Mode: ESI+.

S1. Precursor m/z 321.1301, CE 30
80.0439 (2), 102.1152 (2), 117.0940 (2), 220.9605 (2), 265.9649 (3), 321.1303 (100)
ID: Composition C15H22NaO6+; not identified further. Another ion of the same compound would help confirm this. RT 561 s.

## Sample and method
Species: Mus musculus
MS platform: Thermo Q Exactive Orbitrap
Method: positive mode
Time: day 21 after surgery
Strain: C57BL/6
Material: kidney
Treatment: unilateral ischemia-reperfusion (UIR)
Sample: chromatography: Reversed phase; ACQUITY UPLC® HSS T3 column
Study: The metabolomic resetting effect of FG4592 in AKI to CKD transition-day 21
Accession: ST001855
